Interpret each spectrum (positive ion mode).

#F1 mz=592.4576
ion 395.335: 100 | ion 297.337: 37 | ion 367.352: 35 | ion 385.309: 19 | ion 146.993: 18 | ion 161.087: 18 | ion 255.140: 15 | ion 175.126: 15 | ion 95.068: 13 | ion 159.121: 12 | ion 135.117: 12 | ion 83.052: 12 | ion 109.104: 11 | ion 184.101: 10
Ion formula probably C35H62NO6+. It comes off at 20.6 min.

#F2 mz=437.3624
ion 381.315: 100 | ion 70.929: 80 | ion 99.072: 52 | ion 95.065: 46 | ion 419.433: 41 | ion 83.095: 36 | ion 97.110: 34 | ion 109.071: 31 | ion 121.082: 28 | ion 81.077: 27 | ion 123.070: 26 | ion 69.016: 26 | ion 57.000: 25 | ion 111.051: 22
Ion formula probably C27H49O4+. It comes off at 20.6 min.

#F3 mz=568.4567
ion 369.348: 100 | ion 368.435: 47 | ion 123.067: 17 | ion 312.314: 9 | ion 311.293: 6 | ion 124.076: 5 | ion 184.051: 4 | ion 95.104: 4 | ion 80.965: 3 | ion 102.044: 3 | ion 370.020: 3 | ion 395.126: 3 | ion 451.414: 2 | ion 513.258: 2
Ion formula probably C33H62NO6+. This scan alone may not settle the call. It comes off at 20.6 min.

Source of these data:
Species: Homo sapiens
MS platform: Orbitrap Eclipse
Preparation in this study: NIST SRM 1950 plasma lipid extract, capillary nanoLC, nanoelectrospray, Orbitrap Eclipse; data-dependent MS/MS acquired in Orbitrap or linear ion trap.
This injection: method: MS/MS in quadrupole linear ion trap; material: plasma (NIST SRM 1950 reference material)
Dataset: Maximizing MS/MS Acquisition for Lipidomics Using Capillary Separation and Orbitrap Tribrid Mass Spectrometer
Tags: lipidomics, nanoLC, tribrid instrument
